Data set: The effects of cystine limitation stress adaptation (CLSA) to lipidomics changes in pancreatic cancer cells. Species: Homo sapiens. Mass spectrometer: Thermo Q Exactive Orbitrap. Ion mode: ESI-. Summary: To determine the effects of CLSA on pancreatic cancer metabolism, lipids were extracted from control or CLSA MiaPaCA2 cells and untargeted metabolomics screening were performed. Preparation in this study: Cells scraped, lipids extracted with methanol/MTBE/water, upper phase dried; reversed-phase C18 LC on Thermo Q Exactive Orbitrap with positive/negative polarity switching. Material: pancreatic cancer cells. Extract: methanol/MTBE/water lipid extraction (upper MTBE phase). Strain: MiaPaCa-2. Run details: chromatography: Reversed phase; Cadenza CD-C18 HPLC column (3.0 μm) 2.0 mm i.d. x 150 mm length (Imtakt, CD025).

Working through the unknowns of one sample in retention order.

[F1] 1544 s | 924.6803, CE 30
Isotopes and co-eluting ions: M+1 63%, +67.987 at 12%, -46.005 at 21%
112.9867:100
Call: Tentative composition C50H93F3NO10-. This ion alone may not settle the call.
Annotated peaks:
112.9867: C2F3O2-

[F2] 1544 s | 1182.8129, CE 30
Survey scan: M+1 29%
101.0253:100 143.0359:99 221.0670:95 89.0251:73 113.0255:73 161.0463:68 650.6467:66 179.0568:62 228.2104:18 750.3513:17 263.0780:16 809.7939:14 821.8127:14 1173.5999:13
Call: Tentatively iGb3Cer d18:0/24:0, CCCCCCCCCCCCCCCCCCCCCCCC(=O)NC(COC1OC(CO)C(OC2OC(CO)C(O)C(OC3OC(CO)C(O)C(O)C3O)C2O)C(O)C1O)C(O)CCCCCCCCCCCCCCC or a related isomer (C60H115NO18, [M+HCOO]-).
Annotated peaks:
89.0251: C3H5O3-
101.0253: C4H5O3-
113.0255: C5H5O3-
143.0359: C6H7O4-
161.0463: C6H9O5-
179.0568: C6H11O6-
221.0670: C8H13O7-
263.0780: C10H15O8-
821.8127: C57H105O2-
Structure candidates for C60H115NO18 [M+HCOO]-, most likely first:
Gb3Cer d18:0/24:0, CCCCCCCCCCCCCCCCCCCCCCCC(=O)NC(COC1OC(CO)C(OC2OC(CO)C(OC3OC(CO)C(O)C(O)C3O)C(O)C2O)C(O)C1O)C(O)CCCCCCCCCCCCCCC: 15%
iGb3Cer d18:0/24:0, CCCCCCCCCCCCCCCCCCCCCCCC(=O)NC(COC1OC(CO)C(OC2OC(CO)C(O)C(OC3OC(CO)C(O)C(O)C3O)C2O)C(O)C1O)C(O)CCCCCCCCCCCCCCC: 7%
CCCCCCCCCCCCCCCCCCCCCCCCC(=O)NC(COC1OC(CO)C(OC2OC(CO)C(OC3OC(CO)C(O)C(O)C3O)C(O)C2O)C(O)C1O)C(O)CCCCCCCCCCCCCC: 3%
CCCCCCCCCCCCCCCCCCCCCC(=O)NC(COC1OC(CO)C(OC2OC(CO)C(OC3OC(CO)C(O)C(O)C3O)C(O)C2O)C(O)C1O)C(O)CCCCCCCCCCCCCCCCC: 3%
CCCCCCCCCCCCCCCCCCCCCCCC(=O)NC(COC1OC(COC2OC(COC3OC(CO)C(O)C(O)C3O)C(O)C(O)C2O)C(O)C(O)C1O)C(O)CCCCCCCCCCCCCCC (in silico): 3%
other: 69%

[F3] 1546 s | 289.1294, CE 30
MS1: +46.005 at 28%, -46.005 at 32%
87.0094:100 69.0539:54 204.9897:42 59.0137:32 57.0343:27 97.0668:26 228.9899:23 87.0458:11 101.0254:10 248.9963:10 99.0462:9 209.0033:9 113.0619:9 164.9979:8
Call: Tentative composition C13H21O7-. This spectrum alone may not be enough to confirm it.
Annotated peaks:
57.0343: C3H5O-
59.0137: C2H3O2-
87.0094: C3H3O3-
87.0458: C4H7O2-
97.0668: C6H9O-
99.0462: C5H7O2-
101.0254: C4H5O3-

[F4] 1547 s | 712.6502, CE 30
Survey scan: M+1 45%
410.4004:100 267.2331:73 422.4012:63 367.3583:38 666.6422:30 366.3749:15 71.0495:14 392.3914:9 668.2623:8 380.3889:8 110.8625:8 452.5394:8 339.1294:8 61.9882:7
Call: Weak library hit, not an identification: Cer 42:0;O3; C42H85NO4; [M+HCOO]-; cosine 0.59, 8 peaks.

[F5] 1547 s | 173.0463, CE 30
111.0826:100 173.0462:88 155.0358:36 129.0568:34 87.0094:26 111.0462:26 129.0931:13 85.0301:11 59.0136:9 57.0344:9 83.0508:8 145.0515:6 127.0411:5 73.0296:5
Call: Composition C7H9O5-; not identified further. The spectrum may be mixed.
Annotated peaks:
57.0344: C3H5O-
59.0136: C2H3O2-
73.0296: C3H5O2-
83.0508: C5H7O-
85.0301: C4H5O2-
87.0094: C3H3O3-
111.0462: C6H7O2-
127.0411: C6H7O3-
129.0568: C6H9O3-
145.0515: C6H9O4-
155.0358: C7H7O4-
173.0462: precursor

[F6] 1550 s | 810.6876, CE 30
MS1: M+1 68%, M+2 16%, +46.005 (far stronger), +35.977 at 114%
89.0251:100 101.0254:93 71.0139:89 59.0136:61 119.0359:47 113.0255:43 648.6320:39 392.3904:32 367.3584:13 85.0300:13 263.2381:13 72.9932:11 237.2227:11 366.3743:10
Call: Ion C48H92NO8-, likely [M-H]- of C48H93NO8; structure open.
Annotated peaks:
59.0136: C2H3O2-
71.0139: C3H3O2-
72.9932: C2HO3-
85.0300: C4H5O2-
89.0251: C3H5O3-
101.0254: C4H5O3-
113.0255: C5H5O3-
119.0359: C4H7O4-
237.2227: C16H29O-
263.2381: C18H31O-
366.3743: C24H48NO-
367.3584: C24H47O2-
392.3904: C26H50NO-
648.6320: C42H82NO3-

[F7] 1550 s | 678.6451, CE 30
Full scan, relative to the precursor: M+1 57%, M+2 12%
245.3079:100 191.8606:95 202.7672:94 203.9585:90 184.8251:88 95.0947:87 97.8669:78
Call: Reads as inorganic or metal-containing ion.

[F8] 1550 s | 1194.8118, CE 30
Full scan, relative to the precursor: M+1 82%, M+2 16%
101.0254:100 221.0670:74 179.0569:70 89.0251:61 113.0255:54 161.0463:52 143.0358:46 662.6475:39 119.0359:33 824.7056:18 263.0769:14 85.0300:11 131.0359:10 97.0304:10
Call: Ion C62H116NO20-, likely [M+HCOO]- of C61H115NO18; structure open.
Annotated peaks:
85.0300: C4H5O2-
89.0251: C3H5O3-
97.0304: C5H5O2-
101.0254: C4H5O3-
113.0255: C5H5O3-
119.0359: C4H7O4-
131.0359: C5H7O4-
143.0358: C6H7O4-
161.0463: C6H9O5-
179.0569: C6H11O6-
221.0670: C8H13O7-
263.0769: C10H15O8-
Structure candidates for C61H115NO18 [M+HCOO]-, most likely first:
CCCCCCCCCCC=CC(O)C(COC1OC(CO)C(OC2OC(CO)C(OC3OC(CO)C(O)C(O)C3O)C(O)C2O)C(O)C1O)NC(=O)CCCCCCCCCCCCCCCCCCCCCCCCCCC: 4%
CCCCCCCCCCCCCC=CC(O)C(COC1OC(CO)C(OC2OC(CO)C(OC3OC(CO)C(O)C(O)C3O)C(O)C2O)C(O)C1O)NC(=O)CCCCCCCCCCCCCCCCCCCCCCCC: 4%
CCCCCCCCCCCCCCCCCCCC=CC(O)C(COC1OC(CO)C(OC2OC(CO)C(OC3OC(CO)C(O)C(O)C3O)C(O)C2O)C(O)C1O)NC(=O)CCCCCCCCCCCCCCCCCC: 4%
CCCCCCCCCCCCCCCCCCCCCC=CC(O)C(COC1OC(CO)C(OC2OC(CO)C(OC3OC(CO)C(O)C(O)C3O)C(O)C2O)C(O)C1O)NC(=O)CCCCCCCCCCCCCCCC: 3%
CCCCCCCCCCCCCCC=CC(O)C(COC1OC(CO)C(OC2OC(CO)C(OC3OC(CO)C(O)C(O)C3O)C(O)C2O)C(O)C1O)NC(=O)CCCCCCCCCCCCCCCCCCCCCCC: 3%
other: 82%
